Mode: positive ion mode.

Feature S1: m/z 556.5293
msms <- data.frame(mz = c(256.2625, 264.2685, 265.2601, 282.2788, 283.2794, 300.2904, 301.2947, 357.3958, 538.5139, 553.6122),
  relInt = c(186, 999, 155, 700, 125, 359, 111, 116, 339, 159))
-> A weak lead: Cer 34:0;O3, C34H69NO4, [M+H]+. A better scan would help confirm this. Estimated probability 0.56. RT 9.5 min.

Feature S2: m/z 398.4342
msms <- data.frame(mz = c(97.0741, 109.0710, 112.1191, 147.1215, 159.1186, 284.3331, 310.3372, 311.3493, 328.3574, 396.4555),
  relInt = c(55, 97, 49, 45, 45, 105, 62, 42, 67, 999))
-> Tentative composition C26H56NO+. A better scan would help confirm this. Much of the strong signal is not assigned to this ion. RT 9.5 min.

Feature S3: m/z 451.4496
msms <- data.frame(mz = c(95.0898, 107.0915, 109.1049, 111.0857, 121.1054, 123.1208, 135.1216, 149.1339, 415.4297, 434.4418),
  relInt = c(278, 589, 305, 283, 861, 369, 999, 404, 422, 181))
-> Mass differences fit 2 H2O to 415.4297. Tentative composition C30H59O2+. Much of the strong signal is not assigned to this ion. RT 9.6 min.

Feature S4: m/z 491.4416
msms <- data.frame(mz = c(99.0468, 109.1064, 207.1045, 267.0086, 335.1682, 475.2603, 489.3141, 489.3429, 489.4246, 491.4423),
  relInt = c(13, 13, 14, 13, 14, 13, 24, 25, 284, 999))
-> Tentative composition C30H60NaO3+. A better scan would help confirm this. RT 9.6 min.

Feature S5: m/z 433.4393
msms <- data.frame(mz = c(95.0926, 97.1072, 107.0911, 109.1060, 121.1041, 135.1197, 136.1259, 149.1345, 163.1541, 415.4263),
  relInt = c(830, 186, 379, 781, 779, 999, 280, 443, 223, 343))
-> Tentative composition C30H57O+. Much of the strong signal is not assigned to this ion. RT 9.6 min.

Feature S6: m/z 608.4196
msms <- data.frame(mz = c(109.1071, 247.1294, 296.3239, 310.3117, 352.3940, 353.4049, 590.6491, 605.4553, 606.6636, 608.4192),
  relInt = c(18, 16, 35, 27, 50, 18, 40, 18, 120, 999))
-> Tentative composition C36H60NNaO3P+. Another ion of the same compound would help confirm this. RT 9.7 min.

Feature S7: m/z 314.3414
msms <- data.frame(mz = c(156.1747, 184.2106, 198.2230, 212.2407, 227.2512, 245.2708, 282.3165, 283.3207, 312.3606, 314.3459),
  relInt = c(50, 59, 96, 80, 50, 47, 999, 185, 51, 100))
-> Mass differences fit CH4O to 282.3165. Tentative composition C20H44NO+. A better scan would help confirm this. Estimated probability 0.78. RT 9.8 min.

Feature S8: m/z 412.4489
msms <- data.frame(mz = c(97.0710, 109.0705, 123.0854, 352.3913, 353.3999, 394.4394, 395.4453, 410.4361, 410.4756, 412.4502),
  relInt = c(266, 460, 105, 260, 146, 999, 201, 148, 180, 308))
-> Mass differences fit H2O to 394.4394. Tentative composition C27H58NO+. RT 9.8 min.

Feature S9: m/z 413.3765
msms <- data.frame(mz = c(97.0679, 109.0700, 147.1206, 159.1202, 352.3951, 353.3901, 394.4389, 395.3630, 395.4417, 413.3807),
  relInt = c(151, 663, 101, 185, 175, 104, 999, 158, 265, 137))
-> Tentative composition C29H49O+. Much of the strong signal is not assigned to this ion. RT 9.8 min.

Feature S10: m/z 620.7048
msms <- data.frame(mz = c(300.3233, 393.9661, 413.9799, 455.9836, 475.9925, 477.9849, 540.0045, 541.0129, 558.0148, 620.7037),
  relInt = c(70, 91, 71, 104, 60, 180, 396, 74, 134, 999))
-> Likely inorganic or metal-containing ion. Estimated probability 0.80. RT 10.0 min.

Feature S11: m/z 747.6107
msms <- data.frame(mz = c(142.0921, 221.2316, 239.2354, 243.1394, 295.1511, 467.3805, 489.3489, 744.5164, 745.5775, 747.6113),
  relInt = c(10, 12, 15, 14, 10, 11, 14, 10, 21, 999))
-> Tentative composition C44H84NaO7+. Another ion of the same compound would help confirm this. RT 10.1 min.

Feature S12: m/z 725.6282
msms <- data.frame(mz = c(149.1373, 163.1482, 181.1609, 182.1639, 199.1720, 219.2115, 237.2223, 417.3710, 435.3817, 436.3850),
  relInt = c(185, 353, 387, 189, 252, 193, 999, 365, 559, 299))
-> Tentative composition C44H85O7+. A better scan would help confirm this. RT 10.1 min.

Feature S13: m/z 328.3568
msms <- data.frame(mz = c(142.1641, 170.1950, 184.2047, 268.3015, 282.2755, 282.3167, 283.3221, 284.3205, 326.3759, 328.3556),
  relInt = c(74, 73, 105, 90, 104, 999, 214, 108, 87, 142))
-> Mass differences fit C2H6O to 282.3167. Ion C21H46NO+, likely [M+H]+ of C21H45NO; structure open. A better scan would help confirm this. Estimated probability 0.84. RT 10.1 min.

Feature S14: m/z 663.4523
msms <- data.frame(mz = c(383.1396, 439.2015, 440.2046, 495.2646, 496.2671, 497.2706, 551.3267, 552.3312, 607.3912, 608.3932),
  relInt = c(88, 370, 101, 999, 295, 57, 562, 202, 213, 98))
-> Tentative composition C42H64O4P+. Another ion of the same compound would help confirm this. RT 10.2 min.

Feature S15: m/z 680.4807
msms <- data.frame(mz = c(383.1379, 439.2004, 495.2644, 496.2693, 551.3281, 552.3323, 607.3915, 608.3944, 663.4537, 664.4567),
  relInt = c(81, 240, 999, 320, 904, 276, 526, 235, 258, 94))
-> Tentative composition C42H67NO4P+. RT 10.3 min.

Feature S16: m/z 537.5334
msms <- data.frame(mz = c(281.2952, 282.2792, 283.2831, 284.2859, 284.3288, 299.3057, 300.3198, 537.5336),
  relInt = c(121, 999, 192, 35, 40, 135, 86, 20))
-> [M+H]+ of C34H68N2O2; a weak lead is N-[2-(hexadecanoylamino)ethyl]hexadecanamide, CCCCCCCCCCCCCCCC(=O)NCCNC(=O)CCCCCCCCCCCCCCC or something close to it. Likely class: Fatty Acyls. Estimated probability 0.67. RT 10.4 min.
Chance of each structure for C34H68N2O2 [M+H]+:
N-[2-(hexadecanoylamino)ethyl]hexadecanamide, CCCCCCCCCCCCCCCC(=O)NCCNC(=O)CCCCCCCCCCCCCCC (67%)
none of these (33%)

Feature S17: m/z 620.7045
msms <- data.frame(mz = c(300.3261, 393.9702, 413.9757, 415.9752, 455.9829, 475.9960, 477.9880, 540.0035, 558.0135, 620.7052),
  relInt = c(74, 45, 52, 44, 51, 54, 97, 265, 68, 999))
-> Likely inorganic or metal-containing ion. Estimated probability 0.80. RT 10.4 min.

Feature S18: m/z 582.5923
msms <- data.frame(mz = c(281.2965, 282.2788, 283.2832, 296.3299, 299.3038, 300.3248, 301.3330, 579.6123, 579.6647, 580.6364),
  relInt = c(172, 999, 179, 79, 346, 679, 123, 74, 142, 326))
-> Tentative composition C36H76N3O2+. A better scan would help confirm this. RT 10.4 min.

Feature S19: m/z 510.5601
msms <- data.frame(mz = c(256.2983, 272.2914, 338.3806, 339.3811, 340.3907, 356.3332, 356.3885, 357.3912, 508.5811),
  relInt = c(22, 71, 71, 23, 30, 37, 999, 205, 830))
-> Tentative composition C34H72NO+. A better scan would help confirm this. RT 10.5 min.

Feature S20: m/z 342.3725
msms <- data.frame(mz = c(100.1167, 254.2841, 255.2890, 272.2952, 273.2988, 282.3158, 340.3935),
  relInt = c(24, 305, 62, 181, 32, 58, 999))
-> Tentative composition C22H48NO+. This spectrum alone may not be enough to confirm it. Much of the strong signal is not assigned to this ion. RT 10.5 min.

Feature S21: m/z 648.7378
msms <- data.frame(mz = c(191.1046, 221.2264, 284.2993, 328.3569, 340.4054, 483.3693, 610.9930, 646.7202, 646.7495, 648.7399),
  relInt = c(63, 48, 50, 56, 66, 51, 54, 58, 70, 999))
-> Tentative composition C45H94N+. A better scan would help confirm this. RT 10.6 min.

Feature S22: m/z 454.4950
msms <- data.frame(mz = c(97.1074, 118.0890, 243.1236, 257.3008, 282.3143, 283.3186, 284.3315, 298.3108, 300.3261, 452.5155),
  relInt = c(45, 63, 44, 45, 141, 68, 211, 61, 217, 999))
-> Tentative composition C30H64NO+. A better scan would help confirm this. RT 10.7 min.

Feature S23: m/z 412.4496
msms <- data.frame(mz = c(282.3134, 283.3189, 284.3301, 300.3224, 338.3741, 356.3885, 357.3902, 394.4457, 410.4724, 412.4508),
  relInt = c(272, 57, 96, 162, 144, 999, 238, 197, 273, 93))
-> Mass differences fit C4H8 to 356.3885. Tentative composition C27H58NO+. RT 10.8 min.

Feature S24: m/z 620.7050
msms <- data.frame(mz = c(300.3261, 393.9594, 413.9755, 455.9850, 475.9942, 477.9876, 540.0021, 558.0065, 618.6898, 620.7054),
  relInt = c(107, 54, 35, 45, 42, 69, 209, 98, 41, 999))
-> Likely inorganic or metal-containing ion. A better scan would help confirm this. Estimated probability 0.78. RT 11.0 min.

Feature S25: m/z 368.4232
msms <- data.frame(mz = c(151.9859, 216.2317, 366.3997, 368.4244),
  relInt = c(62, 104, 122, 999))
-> Tentative composition C25H54N+. RT 11.0 min.

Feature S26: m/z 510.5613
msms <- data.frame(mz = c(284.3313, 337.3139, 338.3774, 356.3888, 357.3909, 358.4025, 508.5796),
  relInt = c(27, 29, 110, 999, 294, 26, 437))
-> Tentative composition C34H72NO+. A better scan would help confirm this. Estimated probability 0.70. RT 11.0 min.

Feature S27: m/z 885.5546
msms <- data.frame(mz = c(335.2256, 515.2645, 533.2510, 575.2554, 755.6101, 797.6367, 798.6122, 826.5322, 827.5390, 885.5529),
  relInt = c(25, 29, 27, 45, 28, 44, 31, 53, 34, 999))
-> Tentative composition C55H73N4O6+. Another ion of the same compound would help confirm this. Estimated probability 0.57. RT 11.2 min.

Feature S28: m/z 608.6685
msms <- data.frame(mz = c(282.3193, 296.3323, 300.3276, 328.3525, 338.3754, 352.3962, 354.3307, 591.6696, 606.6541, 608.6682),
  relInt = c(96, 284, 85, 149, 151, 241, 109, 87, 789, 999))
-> Formula candidates: C41H86NO+, score 0.56. RT 11.2 min.

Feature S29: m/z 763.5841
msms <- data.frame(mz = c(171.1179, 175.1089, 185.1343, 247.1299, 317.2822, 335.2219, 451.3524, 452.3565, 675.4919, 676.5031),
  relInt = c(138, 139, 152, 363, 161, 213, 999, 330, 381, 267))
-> Small ions: 171.1179 C13H15+. RT 11.2 min.

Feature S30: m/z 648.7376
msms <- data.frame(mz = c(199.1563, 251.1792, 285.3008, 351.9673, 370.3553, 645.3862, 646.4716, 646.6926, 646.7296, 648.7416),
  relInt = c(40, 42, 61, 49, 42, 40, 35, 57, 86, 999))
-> Tentative composition C45H94N+. RT 11.2 min.

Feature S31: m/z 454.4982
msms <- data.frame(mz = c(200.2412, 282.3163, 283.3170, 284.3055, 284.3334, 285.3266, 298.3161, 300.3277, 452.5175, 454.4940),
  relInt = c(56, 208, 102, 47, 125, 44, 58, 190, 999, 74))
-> Tentative composition C30H64NO+. A better scan would help confirm this. Much of the strong signal is not assigned to this ion. RT 11.3 min.

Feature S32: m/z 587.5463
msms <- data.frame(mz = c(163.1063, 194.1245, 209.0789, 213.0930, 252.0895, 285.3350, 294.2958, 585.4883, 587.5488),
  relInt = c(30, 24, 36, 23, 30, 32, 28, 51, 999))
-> Ion formula C36H72N2NaO2+; adduct and structure open. Another ion of the same compound would help confirm this. RT 11.4 min.

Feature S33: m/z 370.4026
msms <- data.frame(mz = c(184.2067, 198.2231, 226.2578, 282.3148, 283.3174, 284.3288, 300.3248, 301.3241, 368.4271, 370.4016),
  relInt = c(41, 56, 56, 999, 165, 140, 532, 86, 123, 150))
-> Tentative composition C24H52NO+. A better scan would help confirm this. RT 11.4 min.

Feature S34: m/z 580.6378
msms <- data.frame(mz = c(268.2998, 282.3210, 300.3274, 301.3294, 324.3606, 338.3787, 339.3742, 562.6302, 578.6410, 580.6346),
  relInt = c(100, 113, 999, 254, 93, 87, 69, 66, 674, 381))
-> Tentative composition C39H82NO+. Estimated probability 0.73. RT 11.5 min.

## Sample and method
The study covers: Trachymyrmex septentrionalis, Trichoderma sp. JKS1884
Instrument: maXis
Time: day 0
Treatment: untreated (dry)
Extract: dichloromethane:methanol 2:1
Material: fungus garden
Study: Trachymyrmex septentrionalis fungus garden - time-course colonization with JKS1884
